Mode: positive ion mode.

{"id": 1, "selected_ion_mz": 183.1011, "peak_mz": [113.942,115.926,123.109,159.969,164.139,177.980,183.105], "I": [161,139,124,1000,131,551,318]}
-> Ion formula C10H15O3+; adduct and structure open. A better scan would help confirm this. Some main peaks are unassigned, so the spectrum may be mixed. RT = 121 s

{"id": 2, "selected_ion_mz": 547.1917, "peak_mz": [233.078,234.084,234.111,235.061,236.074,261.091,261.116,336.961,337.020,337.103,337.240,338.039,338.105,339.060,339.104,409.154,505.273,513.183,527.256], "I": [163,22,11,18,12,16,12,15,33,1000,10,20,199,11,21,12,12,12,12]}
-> Ranked ion formulas (unconfirmed): C26H31N2O11+, score 0.09. RT = 123 s

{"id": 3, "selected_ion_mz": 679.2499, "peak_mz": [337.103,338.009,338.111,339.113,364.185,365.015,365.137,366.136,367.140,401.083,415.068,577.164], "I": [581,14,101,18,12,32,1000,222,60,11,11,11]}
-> Ranked ion formulas (unconfirmed): C33H43O15+, score 0.09. RT = 126 s

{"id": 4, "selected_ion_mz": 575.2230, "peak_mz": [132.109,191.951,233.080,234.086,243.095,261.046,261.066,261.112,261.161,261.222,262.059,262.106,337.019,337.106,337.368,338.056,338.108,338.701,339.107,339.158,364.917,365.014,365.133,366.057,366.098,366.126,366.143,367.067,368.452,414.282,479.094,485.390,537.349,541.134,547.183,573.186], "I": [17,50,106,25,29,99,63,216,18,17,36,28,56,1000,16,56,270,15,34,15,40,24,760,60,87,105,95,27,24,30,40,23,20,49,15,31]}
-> Likely formula C31H36O9 ([M+Na]+, ion C31H36NaO9+). RT = 126 s.
Assigned peaks: 365.133 C20H22NaO5+

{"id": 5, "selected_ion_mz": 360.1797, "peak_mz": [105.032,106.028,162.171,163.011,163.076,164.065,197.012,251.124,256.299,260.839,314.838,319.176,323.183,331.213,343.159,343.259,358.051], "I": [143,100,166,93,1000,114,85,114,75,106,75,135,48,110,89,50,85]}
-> Tentatively Di(propylene glycol) dibenzoate, CC(COCC(C)OC(=O)c1ccccc1)OC(=O)c1ccccc1 or a related isomer (C20H22O5, [M+NH4]+). Class: Benzene and substituted derivatives. A better scan would help confirm this. RT = 129 s.
Chance of each structure for C20H22O5 [M+NH4]+: Di(propylene glycol) dibenzoate, CC(COCC(C)OC(=O)c1ccccc1)OC(=O)c1ccccc1 (42%); 2-(2-benzoyloxypropoxy)propyl benzoate, CC(COC(=O)c1ccccc1)OCC(C)OC(=O)c1ccccc1 (14%); 2-(1-benzoyloxypropan-2-yloxy)propyl benzoate, CC(COC(=O)c1ccccc1)OC(C)COC(=O)c1ccccc1 (9%); 3-(3-benzoyloxypropoxy)propyl benzoate, O=C(OCCCOCCCOC(=O)c1ccccc1)c1ccccc1 (7%); other (28%)
Assigned peaks: 163.076 C10H11O2+; 105.032 C7H5O+

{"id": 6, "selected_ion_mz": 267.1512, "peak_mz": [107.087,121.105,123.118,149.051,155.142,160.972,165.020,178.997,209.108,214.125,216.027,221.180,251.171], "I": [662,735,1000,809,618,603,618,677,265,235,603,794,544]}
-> Fragments with one fitting formula: 123.118 C9H15+, 107.087 C8H11+. RT = 147 s

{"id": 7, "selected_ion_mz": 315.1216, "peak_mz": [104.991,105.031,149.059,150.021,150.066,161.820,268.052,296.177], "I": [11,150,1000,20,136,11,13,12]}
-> Likely Diethylene glycol dibenzoate, O=C(OCCOCCOC(=O)c1ccccc1)c1ccccc1 (C18H18O5, [M+H]+). RT = 149 s.
Chance of each structure for C18H18O5 [M+H]+: Diethylene glycol dibenzoate, O=C(OCCOCCOC(=O)c1ccccc1)c1ccccc1 (75%); other (25%)
Assigned peaks: 149.059 C9H9O2+ (piece *CCOC(=O)c1ccccc1)

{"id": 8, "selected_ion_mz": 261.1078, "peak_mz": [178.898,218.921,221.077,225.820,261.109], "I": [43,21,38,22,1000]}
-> Ion formula probably C13H18NaO4+. Another ion of the same compound would help confirm this. RT = 149 s

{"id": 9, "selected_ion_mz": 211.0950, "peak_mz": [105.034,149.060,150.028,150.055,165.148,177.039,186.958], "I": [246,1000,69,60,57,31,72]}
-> Likely 2-(2-Hydroxyethoxy)ethyl benzoate, O=C(OCCOCCO)c1ccccc1 (C11H14O4, [M+H]+). Class: Benzene and substituted derivatives. RT = 151 s.
Chance of each structure for C11H14O4 [M+H]+: 2-(2-Hydroxyethoxy)ethyl benzoate, O=C(OCCOCCO)c1ccccc1 (81%); other (19%)
Assigned peaks: 149.060 C9H9O2+ (piece *CCOC(=O)c1ccccc1); 105.034 C7H5O+ benzoyl

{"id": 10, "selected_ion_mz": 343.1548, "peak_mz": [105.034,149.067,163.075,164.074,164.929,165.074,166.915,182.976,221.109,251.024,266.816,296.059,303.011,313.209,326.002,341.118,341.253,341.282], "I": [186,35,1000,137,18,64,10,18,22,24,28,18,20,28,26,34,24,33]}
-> Tentatively Di(propylene glycol) dibenzoate, CC(COCC(C)OC(=O)c1ccccc1)OC(=O)c1ccccc1 (C20H22O5, [M+H]+). A better scan would help confirm this. RT = 153 s.
Chance of each structure for C20H22O5 [M+H]+: Di(propylene glycol) dibenzoate, CC(COCC(C)OC(=O)c1ccccc1)OC(=O)c1ccccc1 (57%); 2-(2-benzoyloxypropoxy)propyl benzoate, CC(COC(=O)c1ccccc1)OCC(C)OC(=O)c1ccccc1 (6%); 3-(3-benzoyloxypropoxy)propyl benzoate, O=C(OCCCOCCCOC(=O)c1ccccc1)c1ccccc1 (6%); other (31%)
Assigned peaks: 165.074 C6H13O5+; 163.075 C10H11O2+; 105.034 C7H5O+

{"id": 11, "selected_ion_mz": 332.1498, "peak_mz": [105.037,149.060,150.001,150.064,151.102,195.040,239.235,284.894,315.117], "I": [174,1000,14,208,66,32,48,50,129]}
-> Ion formula C18H22NO5+; adduct and structure open. A better scan would help confirm this. RT = 156 s.
Chance of each structure for C18H18O5 [M+NH4]+: Diethylene glycol dibenzoate, O=C(OCCOCCOC(=O)c1ccccc1)c1ccccc1 (30%); other (70%)
Assigned peaks: 149.060 C9H9O2+

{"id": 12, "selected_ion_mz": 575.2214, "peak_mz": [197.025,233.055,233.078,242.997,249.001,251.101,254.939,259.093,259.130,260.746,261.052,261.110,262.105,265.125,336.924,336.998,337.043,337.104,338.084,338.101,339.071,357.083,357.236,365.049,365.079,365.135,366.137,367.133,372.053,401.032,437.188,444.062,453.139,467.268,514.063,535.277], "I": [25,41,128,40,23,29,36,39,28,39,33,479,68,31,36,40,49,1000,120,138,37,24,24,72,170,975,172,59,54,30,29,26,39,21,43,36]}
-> Likely formula C31H36O9 ([M+Na]+, ion C31H36NaO9+). RT = 160 s.
Assigned peaks: 233.055 C14H10NaO2+

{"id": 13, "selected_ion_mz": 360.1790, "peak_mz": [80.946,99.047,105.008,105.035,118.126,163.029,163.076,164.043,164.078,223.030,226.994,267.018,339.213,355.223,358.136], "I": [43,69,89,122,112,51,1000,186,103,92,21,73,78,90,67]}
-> Ion formula probably C20H26NO5+. A better scan would help confirm this. RT = 170 s.
Assigned peaks: 163.076 C10H11O2+

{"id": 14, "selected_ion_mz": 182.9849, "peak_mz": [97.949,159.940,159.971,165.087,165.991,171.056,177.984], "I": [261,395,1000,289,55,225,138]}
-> Reads as inorganic or metal-containing ion. A better scan would help confirm this. RT = 172 s

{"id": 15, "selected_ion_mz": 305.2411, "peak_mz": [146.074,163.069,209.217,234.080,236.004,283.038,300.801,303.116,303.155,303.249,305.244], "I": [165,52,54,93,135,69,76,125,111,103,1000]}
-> Ion formula probably C18H34NaO2+. Another ion of the same compound would help confirm this. RT = 172 s

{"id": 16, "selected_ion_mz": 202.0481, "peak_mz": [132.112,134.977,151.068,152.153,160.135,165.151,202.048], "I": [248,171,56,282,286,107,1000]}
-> Not annotated. RT = 174 s

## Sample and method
Instrument: maXis
Sample: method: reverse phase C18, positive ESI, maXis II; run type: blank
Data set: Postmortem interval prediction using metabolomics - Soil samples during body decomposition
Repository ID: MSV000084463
